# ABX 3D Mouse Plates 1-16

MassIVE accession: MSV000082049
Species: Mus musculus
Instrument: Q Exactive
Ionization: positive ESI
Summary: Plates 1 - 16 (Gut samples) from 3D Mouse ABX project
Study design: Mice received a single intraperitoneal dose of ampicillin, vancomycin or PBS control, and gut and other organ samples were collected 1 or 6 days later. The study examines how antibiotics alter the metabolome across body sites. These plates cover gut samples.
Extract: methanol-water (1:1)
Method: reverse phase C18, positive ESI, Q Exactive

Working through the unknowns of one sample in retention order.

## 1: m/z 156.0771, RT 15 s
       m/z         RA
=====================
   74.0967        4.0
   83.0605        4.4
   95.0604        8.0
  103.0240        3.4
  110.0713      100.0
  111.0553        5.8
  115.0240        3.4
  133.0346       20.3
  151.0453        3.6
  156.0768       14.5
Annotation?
[M+H]+ of C6H9N3O2, probably histidine, NC(Cc1c[nH]cn1)C(=O)O. Likely class: Carboxylic acids and derivatives. A better scan would help confirm this.
Peak formulas, by exact mass: 156.0768 C6H10N3O2+ (precursor); 111.0553 C5H7N2O+ loss of CH3NO; 110.0713 C5H8N3+ histidine immonium; 95.0604 C5H7N2+ loss of CH3NO2; 83.0605 C4H7N2+ from *Cc1c[nH]cn1
Chance of each structure for C6H9N3O2 [M+H]+: histidine, NC(Cc1c[nH]cn1)C(=O)O, p=0.85; other, p=0.15

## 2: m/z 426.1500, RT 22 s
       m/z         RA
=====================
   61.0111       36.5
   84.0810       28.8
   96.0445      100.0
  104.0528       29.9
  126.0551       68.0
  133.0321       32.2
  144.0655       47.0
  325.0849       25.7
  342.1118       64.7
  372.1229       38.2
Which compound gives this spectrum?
Small ions: 144.0655 C6H10NO3+, 126.0551 C6H8NO2+, 96.0445 C5H6NO+, 84.0810 C5H10N+. Formula: undetermined. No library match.

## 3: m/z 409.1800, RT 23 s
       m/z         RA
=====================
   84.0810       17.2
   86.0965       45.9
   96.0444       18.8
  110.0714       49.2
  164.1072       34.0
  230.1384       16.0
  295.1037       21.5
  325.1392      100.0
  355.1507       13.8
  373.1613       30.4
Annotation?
Small ions: 164.1072 C10H14NO+, 110.0714 C5H8N3+, 96.0444 C5H6NO+, 86.0965 C5H12N+, 84.0810 C5H10N+. Formula candidates: C15H26N6NaO6+ 0.09. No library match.

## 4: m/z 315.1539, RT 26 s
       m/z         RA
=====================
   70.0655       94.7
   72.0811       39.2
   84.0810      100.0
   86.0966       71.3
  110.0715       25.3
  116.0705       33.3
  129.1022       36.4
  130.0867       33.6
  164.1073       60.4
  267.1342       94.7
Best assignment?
Formula candidates: C14H23N2O6+ 0.61. Top candidate: [M+H]+ of C14H22N2O6. Under C14H23N2O6+: assigned ions: 267.1342 C13H19N2O4+, 164.1073 C10H14NO+, 130.0867 C6H12NO2+, 129.1022 C6H13N2O+, 116.0705 C5H10NO2+, 86.0966 C5H12N+, 84.0810 C5H10N+, 72.0811 C4H10N+, 70.0655 C4H8N+. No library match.

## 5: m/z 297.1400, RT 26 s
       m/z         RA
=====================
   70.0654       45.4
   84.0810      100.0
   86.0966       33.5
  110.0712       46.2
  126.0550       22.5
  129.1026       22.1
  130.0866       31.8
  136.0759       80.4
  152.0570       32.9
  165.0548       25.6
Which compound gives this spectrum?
Small ions: 136.0759 C8H10NO+, 130.0866 C6H12NO2+, 129.1026 C6H13N2O+, 126.0550 C6H8NO2+, 86.0966 C5H12N+, 84.0810 C5H10N+, 70.0654 C4H8N+. Formula: undetermined. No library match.

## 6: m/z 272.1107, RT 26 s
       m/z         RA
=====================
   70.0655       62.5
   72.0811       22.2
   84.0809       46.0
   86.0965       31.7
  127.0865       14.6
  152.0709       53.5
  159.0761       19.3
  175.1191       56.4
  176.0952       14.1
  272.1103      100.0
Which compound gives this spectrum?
Tentative composition C10H19NNaO6+. This ion alone may not settle the call.
Peak formulas, by exact mass: 272.1103 C10H19NNaO6+ (precursor); 152.0709 C8H10NO2+; 86.0965 C5H12N+; 84.0809 C5H10N+; 72.0811 C4H10N+; 70.0655 C4H8N+

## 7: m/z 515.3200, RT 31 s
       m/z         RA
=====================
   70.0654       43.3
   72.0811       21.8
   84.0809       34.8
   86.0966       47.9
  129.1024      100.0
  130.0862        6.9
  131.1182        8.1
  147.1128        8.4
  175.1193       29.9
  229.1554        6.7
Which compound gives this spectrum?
Small ions: 147.1128 C6H15N2O2+, 131.1182 C6H15N2O+, 129.1024 C6H13N2O+, 86.0966 C5H12N+, 84.0809 C5H10N+, 72.0811 C4H10N+, 70.0654 C4H8N+. Formula: undetermined. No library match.

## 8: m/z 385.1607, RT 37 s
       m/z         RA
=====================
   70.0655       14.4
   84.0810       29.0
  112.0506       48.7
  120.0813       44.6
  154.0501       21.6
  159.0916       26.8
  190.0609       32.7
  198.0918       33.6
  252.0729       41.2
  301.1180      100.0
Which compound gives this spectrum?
Small ions: 159.0916 C10H11N2+, 154.0501 C7H8NO3+, 120.0813 C8H10N+, 112.0506 C4H6N3O+, 84.0810 C5H10N+, 70.0655 C4H8N+. Formula: undetermined. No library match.
